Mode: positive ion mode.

Scan(spectrum_id="F1", precursor=478.2589, mzs=np.array([285.187, 206.103, 131.086, 149.096, 133.102, 462.339, 120.081, 286.186, 166.087, 433.229, 444.333, 123.041, 123.080, 95.087, 239.180, 189.128, 159.119, 324.294]), intensities=np.array([100.0, 25.2, 20.9, 20.8, 19.4, 18.0, 17.8, 16.1, 15.7, 15.6, 14.4, 14.0, 12.4, 12.0, 10.2, 9.8, 8.5, 8.3]), assignment=["C19H25O2+ loss of C10H11NO3", "C8H16NO5+", "C10H11+", "C10H13O+", "C10H13+", "", "C8H10N+", "", "C9H12NO2+", "", "", "", "C8H11O+", "C7H11+", "C18H23+", "C13H17O+", "C12H15+", ""])
Call: Likely formula C29H35NO5 ([M+H]+, ion C29H36NO5+). A better scan would help confirm this. Retention 349 s.

Scan(spectrum_id="F2", precursor=633.4636, mzs=np.array([337.233, 633.464, 338.238, 631.449, 319.223, 197.075, 123.042, 329.158, 181.082, 137.057, 357.148, 631.353, 339.239, 255.121, 313.160, 369.181, 330.161, 195.100]), intensities=np.array([100.0, 29.2, 18.7, 18.1, 14.0, 10.8, 10.6, 9.3, 7.5, 7.0, 5.8, 5.8, 5.4, 5.0, 4.9, 4.5, 4.5, 4.3]), assignment=["C18H34NaO4+", "precursor", "", "", "C18H32NaO3+", "", "C5H8NaO2+", "", "C8H14NaO3+", "C6H10NaO2+", "", "", "", "", "", "", "", ""])
Call: Tentative composition C36H66NaO7+. A better scan would help confirm this. Retention 467 s.

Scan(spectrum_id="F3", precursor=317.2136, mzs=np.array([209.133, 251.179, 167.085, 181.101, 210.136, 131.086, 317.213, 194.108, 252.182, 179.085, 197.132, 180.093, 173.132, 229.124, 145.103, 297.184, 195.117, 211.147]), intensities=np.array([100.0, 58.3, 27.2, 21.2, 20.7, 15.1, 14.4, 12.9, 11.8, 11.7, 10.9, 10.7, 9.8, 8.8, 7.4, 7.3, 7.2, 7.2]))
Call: Tentative composition C20H29O3+. Some main peaks are unassigned, so the spectrum may be mixed. Retention 270 s.

Scan(spectrum_id="F4", precursor=318.2076, mzs=np.array([300.197, 301.199, 162.056, 318.207, 180.103, 133.066, 145.065, 107.050, 198.129, 302.205, 161.061, 105.070, 120.080, 119.087]), intensities=np.array([100.0, 18.1, 10.8, 7.5, 5.6, 5.6, 4.5, 3.9, 3.9, 3.3, 3.0, 2.5, 2.2, 2.2]), assignment=["C19H26NO2+ loss of H2O", "", "C9H8NO2+ loss of C10H20O", "precursor", "C10H14NO2+ loss of C9H14O", "C9H9O+ loss of C10H19NO2", "C10H9O+ loss of C9H19NO2", "", "", "", "", "", "", ""])
Call: Tentative composition C19H28NO3+. A better scan would help confirm this. Retention 222 s.

Scan(spectrum_id="F5", precursor=455.3235, mzs=np.array([229.156, 86.097, 120.080, 199.182, 70.066, 206.119, 230.158, 227.177, 309.181, 303.130, 180.101, 143.118, 136.077, 129.103, 110.071, 159.093, 453.281, 211.142]), intensities=np.array([100.0, 29.1, 22.9, 22.4, 17.3, 16.7, 14.1, 11.2, 10.3, 10.1, 10.0, 9.6, 9.2, 9.0, 8.5, 8.3, 7.2, 6.7]), assignment=["C11H21N2O3+", "C5H12N+", "C8H10N+", "C11H23N2O+", "C4H8N+", "C12H16NO2+", "", "", "C16H25N2O4+ loss of C7H18N2O", "", "C10H14NO2+", "C7H15N2O+", "C8H10NO+", "C6H13N2O+", "C5H8N3+", "C10H11N2+", "", "C6H19N4O4+"])
Call: Likely formula C23H42N4O5 ([M+H]+, ion C23H43N4O5+). Class: Polypeptides. A better scan would help confirm this. Retention 227 s.

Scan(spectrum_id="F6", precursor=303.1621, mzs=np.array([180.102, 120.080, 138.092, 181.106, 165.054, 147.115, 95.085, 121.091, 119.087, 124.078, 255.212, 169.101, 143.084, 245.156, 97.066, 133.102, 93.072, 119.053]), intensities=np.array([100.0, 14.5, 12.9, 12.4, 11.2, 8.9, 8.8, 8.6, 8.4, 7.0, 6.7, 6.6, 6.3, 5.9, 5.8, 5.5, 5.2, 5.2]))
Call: Small ions: 124.078 C7H10NO+, 93.072 C7H9+. Retention 326 s.

Scan(spectrum_id="F7", precursor=477.2397, mzs=np.array([120.081, 86.097, 129.102, 136.076, 104.053, 187.109, 219.080, 203.117, 263.142, 201.125, 215.101, 171.077, 110.074, 102.056, 215.138, 159.092, 72.082, 158.099]), intensities=np.array([100.0, 97.9, 67.9, 58.2, 57.6, 51.3, 48.0, 44.3, 42.8, 41.8, 41.4, 40.0, 39.6, 37.0, 35.5, 32.1, 31.4, 31.4]), assignment=["C8H10N+", "C5H12N+", "C6H13N2O+", "C8H10NO+", "C4H10NS+", "C8H15N2O3+", "", "", "", "C9H17N2O3+", "", "C7H11N2O3+", "", "C4H8NO2+", "C10H19N2O3+", "C10H11N2+", "C4H10N+", "C8H16NS+"])
Call: Likely formula C20H36N4O7S ([M+H]+, ion C20H37N4O7S+). A better scan would help confirm this. Retention 202 s.

Scan(spectrum_id="F8", precursor=611.4833, mzs=np.array([279.230, 261.220, 109.101, 123.041, 297.239, 209.076, 95.085, 593.473, 137.131, 181.082, 255.117, 195.098, 107.086, 280.236, 123.116, 223.094, 253.100, 251.123]), intensities=np.array([100.0, 46.8, 31.4, 30.3, 27.1, 25.7, 22.7, 22.2, 20.8, 20.6, 18.2, 15.7, 15.7, 15.0, 14.2, 14.2, 14.2, 14.2]), assignment=["C18H31O2+", "C18H29O+", "C8H13+", "", "", "", "C7H11+", "C36H65O6+ loss of H2O", "", "", "", "", "C8H11+", "", "C9H15+", "", "", ""])
Call: Tentative composition C36H67O7+. Another ion of the same compound would help confirm this. Retention 467 s.

Scan(spectrum_id="F9", precursor=473.2980, mzs=np.array([187.144, 120.081, 263.140, 116.071, 215.140, 86.097, 201.124, 142.124, 101.071, 143.119, 188.147, 229.118, 199.180, 169.135, 129.103, 121.084, 229.155, 136.076]), intensities=np.array([100.0, 39.7, 32.1, 30.5, 28.1, 12.4, 4.5, 4.5, 4.1, 3.9, 3.8, 3.8, 3.3, 3.0, 2.9, 2.7, 2.7, 2.3]), assignment=["C9H19N2O2+", "C8H10N+", "", "C5H10NO2+", "C10H19N2O3+", "C5H12N+", "C9H17N2O3+", "C8H16NO+", "C4H9N2O+", "", "", "", "", "", "", "", "", ""])
Call: Likely formula C22H40N4O7 ([M+H]+, ion C22H41N4O7+). A better scan would help confirm this. Retention 216 s.

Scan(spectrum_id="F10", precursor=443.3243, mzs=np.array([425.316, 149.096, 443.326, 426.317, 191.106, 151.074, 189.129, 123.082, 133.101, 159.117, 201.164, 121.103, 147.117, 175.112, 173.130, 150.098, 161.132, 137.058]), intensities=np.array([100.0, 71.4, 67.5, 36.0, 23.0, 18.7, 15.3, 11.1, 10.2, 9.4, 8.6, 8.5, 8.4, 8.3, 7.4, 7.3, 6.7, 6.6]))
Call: Neutral losses: H2O to 425.316. Small ions: 121.103 C9H13+. Ranked ion formulas (unconfirmed): C22H43N4O5+ (score 0.30, explains 100%). Retention 354 s.

Scan(spectrum_id="F11", precursor=393.2985, mzs=np.array([123.044, 124.047, 375.287, 137.060, 109.102, 165.088, 95.086, 391.240, 347.293, 376.282, 391.210, 348.289, 107.085, 123.079, 209.081, 377.283, 391.281, 335.166]), intensities=np.array([100.0, 20.4, 20.3, 13.3, 11.9, 10.3, 9.4, 9.3, 9.1, 7.1, 6.3, 6.2, 5.8, 5.7, 5.7, 5.4, 5.4, 5.4]), assignment=["C7H7O2+", "", "C24H39O3+ loss of H2O", "C8H9O2+", "C8H13+", "", "C7H11+", "", "C23H39O2+ loss of CH2O2", "", "", "", "C8H11+", "C8H11O+", "C11H13O4+ loss of C13H28", "", "", ""])
Call: Likely formula C24H40O4 ([M+H]+, ion C24H41O4+). Retention 444 s.

Scan(spectrum_id="F12", precursor=382.1555, mzs=np.array([182.050, 250.113, 194.051, 183.050, 251.115, 382.155, 161.080, 273.206, 160.076, 184.047, 245.211, 252.113, 272.199, 379.247, 133.101, 107.087, 255.179, 137.095]), intensities=np.array([100.0, 78.1, 32.3, 10.3, 9.6, 8.0, 5.2, 5.2, 5.1, 5.0, 3.6, 3.4, 2.5, 2.4, 2.4, 2.3, 2.1, 2.0]), assignment=["", "C11H16N5S+ loss of C5H8O4", "", "", "", "precursor", "", "", "C10H10NO+", "C5H6N5O3+ loss of C11H18OS", "", "", "", "", "", "", "", ""])
Call: Tentatively CSc1nc(NCC=C(C)C)c2ncn(C3OC(CO)C(O)C3O)c2n1 (C16H23N5O4S, [M+H]+). A better scan would help confirm this. Retention 280 s.
Chance of each structure for C16H23N5O4S [M+H]+: CSc1nc(NCC=C(C)C)c2ncn(C3OC(CO)C(O)C3O)c2n1, p=68%; other, p=32%

Scan(spectrum_id="F13", precursor=298.2740, mzs=np.array([280.263, 250.253, 95.086, 109.102, 81.070, 119.086, 93.071, 262.253, 255.210, 105.070, 91.054, 121.101, 147.119, 133.101, 67.055, 94.067, 135.119, 79.055]), intensities=np.array([100.0, 43.2, 42.3, 25.8, 23.4, 22.4, 22.0, 20.8, 20.5, 18.2, 17.7, 17.5, 16.9, 16.2, 15.0, 14.0, 13.3, 12.3]), assignment=["C18H34NO+ loss of H2O", "C17H32N+ loss of CH4O2", "C7H11+", "C8H13+ loss of C10H23NO2", "C6H9+", "C9H11+ loss of C9H25NO2", "C7H9+", "C18H32N+ loss of 2 H2O", "", "C8H9+ loss of C10H27NO2", "C7H7+", "C9H13+ loss of C9H23NO2", "C11H15+ loss of C7H21NO2", "C10H13+ loss of C8H23NO2", "C5H7+", "C6H8N+", "", "C6H7+"])
Call: Likely formula C18H35NO2 ([M+H]+, ion C18H36NO2+). Retention 351 s.

Scan(spectrum_id="F14", precursor=260.1502, mzs=np.array([120.081, 116.071, 103.055, 184.133, 166.123, 110.072, 70.066, 146.059, 182.153, 91.056, 84.081, 130.064, 123.080, 129.101, 131.084, 184.006, 138.126, 226.143]), intensities=np.array([100.0, 25.1, 17.6, 16.6, 14.1, 11.5, 9.9, 9.7, 8.9, 8.8, 8.5, 8.4, 7.5, 6.2, 5.8, 5.7, 5.6, 5.1]), assignment=["C8H10N+ loss of C4H12O5", "C5H10NO2+ loss of C7H12O3", "C8H7+ loss of C4H15NO5", "C10H18NO2+ loss of C2H4O3", "C10H16NO+ loss of C2H6O4", "", "C4H8N+ loss of C8H14O5", "C9H8NO+ loss of C3H14O4", "C11H20NO+ loss of CH2O4", "C7H7+ loss of C5H15NO5", "C5H10N+ loss of C7H12O5", "C9H8N+ loss of C3H14O5", "C8H11O+ loss of C4H11NO4", "", "C10H11+ loss of C2H11NO5", "", "", ""])
Call: Likely formula C12H21NO5 ([M+H]+, ion C12H22NO5+). A better scan would help confirm this. Retention 168 s.

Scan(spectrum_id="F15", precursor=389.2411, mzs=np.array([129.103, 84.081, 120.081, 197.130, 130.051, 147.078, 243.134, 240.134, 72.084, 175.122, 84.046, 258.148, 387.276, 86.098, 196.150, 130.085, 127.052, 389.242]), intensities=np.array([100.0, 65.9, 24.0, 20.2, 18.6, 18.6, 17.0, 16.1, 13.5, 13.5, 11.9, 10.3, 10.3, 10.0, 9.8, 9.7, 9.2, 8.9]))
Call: Small ions: 86.098 C5H12N+, 84.081 C5H10N+, 84.046 C4H6NO+. Ranked ion formulas (unconfirmed): C22H33N2O4+ (score 0.08, explains 88%). Retention 34 s.

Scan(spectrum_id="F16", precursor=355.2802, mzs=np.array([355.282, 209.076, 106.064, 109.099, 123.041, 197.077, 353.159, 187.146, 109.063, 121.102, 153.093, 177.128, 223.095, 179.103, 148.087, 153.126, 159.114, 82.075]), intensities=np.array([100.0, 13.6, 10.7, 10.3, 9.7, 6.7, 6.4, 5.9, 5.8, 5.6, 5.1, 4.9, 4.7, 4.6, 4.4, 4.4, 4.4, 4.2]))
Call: Ion formula C21H39O4+; adduct and structure open. A better scan would help confirm this. Retention 450 s.

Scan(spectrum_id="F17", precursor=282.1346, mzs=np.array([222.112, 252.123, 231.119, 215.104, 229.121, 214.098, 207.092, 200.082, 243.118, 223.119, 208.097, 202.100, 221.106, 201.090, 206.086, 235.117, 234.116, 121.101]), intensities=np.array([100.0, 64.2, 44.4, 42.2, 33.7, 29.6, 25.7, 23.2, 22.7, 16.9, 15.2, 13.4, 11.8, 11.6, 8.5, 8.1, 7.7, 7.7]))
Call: Neutral losses: CH2O to 252.123, C2H4O2 to 222.112. Retention 468 s.

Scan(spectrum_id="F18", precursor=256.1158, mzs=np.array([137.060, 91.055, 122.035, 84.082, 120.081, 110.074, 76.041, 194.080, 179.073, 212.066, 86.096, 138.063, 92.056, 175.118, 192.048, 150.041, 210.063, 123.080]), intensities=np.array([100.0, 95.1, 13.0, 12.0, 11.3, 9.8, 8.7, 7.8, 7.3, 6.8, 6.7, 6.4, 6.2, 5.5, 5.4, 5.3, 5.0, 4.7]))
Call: Small ions: 86.096 C5H12N+, 84.082 C5H10N+. Ranked ion formulas (unconfirmed): C12H18NO5+ (score 0.21, explains 75%). Retention 152 s.

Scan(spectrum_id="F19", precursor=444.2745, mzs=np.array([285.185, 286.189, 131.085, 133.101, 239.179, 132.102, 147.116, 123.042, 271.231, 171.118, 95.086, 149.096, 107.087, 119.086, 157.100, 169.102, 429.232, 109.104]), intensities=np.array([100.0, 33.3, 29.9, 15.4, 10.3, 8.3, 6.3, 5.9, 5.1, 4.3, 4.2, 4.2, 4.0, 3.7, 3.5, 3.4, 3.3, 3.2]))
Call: Ranked ion formulas (unconfirmed): C21H38N3O7+ (score 0.09, explains 94%). Retention 345 s.

Scan(spectrum_id="F20", precursor=438.2849, mzs=np.array([177.055, 145.029, 124.040, 438.289, 265.155, 178.057, 84.082, 110.073, 149.060, 436.269, 117.034, 120.082, 125.041, 435.230, 180.101, 129.103, 111.080, 235.094]), intensities=np.array([100.0, 48.1, 37.3, 11.6, 10.2, 6.9, 5.7, 5.4, 4.9, 4.9, 4.5, 4.4, 4.1, 3.6, 3.4, 3.4, 3.3, 3.3]), assignment=["C10H9O3+", "C9H5O2+", "", "precursor", "", "", "", "", "C9H9O2+", "", "C8H5O+", "", "", "", "", "", "", ""])
Call: Tentative composition C24H40NO6+. Class: Cinnamic acids and derivatives. Retention 248 s.

Scan(spectrum_id="F21", precursor=526.3109, mzs=np.array([341.305, 342.310, 155.009, 354.298, 88.040, 123.042, 173.019, 165.091, 137.056, 237.110, 166.086, 104.105, 223.094, 193.082, 267.125, 181.082, 523.336, 98.982]), intensities=np.array([100.0, 26.8, 17.8, 11.9, 11.9, 10.0, 10.0, 9.3, 8.6, 8.5, 8.3, 7.9, 7.9, 7.2, 7.2, 7.1, 6.5, 6.3]), assignment=["C21H41O3+ loss of C3H8NO6P", "", "", "C21H40NO3+ loss of C3H9O6P", "C3H6NO2+", "", "", "C10H13O2+", "", "C13H17O4+", "C9H12NO2+", "", "", "", "C14H19O5+", "", "", ""])
Call: Tentatively the lipid LPS 18:0 (C24H48NO9P, [M+H]+). Retention 425 s.

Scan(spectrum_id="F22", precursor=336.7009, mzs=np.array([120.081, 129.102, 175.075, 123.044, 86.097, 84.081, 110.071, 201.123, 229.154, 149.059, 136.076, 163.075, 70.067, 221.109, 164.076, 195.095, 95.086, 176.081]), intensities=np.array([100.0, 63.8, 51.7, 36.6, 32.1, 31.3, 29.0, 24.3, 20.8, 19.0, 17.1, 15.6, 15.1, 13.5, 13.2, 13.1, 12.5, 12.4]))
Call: Small ions: 86.097 C5H12N+, 84.081 C5H10N+, 70.067 C4H8N+. Retention 179 s.

Scan(spectrum_id="F23", precursor=176.0710, mzs=np.array([130.066, 103.055, 131.070, 91.055, 119.049, 117.062, 105.072]), intensities=np.array([100.0, 29.9, 17.1, 8.2, 6.6, 5.7, 4.3]), assignment=["C9H8N+ indolylmethyl (quinolinium)", "C8H7+ loss of C2H3NO2", "", "C7H7+ loss of C3H3NO2", "C8H7O+ loss of C2H3NO", "", ""])
Call: [M+H]+ of C10H9NO2, probably Indole-3-acetic acid, O=C(O)Cc1c[nH]c2ccccc12. Retention 215 s.
Chance of each structure for C10H9NO2 [M+H]+: Indole-3-acetic acid, O=C(O)Cc1c[nH]c2ccccc12, p=70%; other, p=30%

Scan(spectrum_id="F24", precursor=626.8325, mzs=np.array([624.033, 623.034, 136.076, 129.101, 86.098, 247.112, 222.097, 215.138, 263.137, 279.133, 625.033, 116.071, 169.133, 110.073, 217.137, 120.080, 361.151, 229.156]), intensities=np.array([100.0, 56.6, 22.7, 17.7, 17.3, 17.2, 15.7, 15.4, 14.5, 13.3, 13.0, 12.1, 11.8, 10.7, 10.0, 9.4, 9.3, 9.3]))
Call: Small ions: 116.071 C5H10NO2+, 86.098 C5H12N+. Retention 223 s.

Scan(spectrum_id="F25", precursor=482.3307, mzs=np.array([335.191, 317.180, 353.200, 336.193, 318.183, 354.203, 159.119, 337.194, 209.078, 237.111, 337.251, 339.190, 480.335, 319.189, 319.238, 321.177, 289.196, 221.115]), intensities=np.array([100.0, 57.7, 48.3, 19.8, 9.3, 9.2, 3.7, 3.1, 2.5, 2.5, 2.5, 2.5, 2.4, 2.4, 2.3, 2.2, 2.2, 2.1]), assignment=["", "C16H29O4S+ loss of C11H19N", "", "", "", "", "", "", "", "", "", "", "", "", "", "", "", ""])
Call: Likely formula C27H47NO4S ([M+H]+, ion C27H48NO4S+). Retention 308 s.
Chance of each structure for C27H47NO4S [M+H]+: CSCCNC(=O)CCC(C)C1CCC2C3C(O)C(O)C4CC(O)CCC4(C)C3CCC12C, p=40%; CSCCNC(=O)CCC(C)C1CCC2C3C(O)CC4CC(O)CCC4(C)C3CC(O)C12C, p=22%; other, p=38%

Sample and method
Organism or sample type: Mus musculus
Instrument: maXis
Preparation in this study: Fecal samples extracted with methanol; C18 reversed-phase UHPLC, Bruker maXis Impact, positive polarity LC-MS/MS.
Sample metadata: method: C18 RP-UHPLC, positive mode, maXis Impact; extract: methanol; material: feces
Study: SEED Mouse Fecal
Accession: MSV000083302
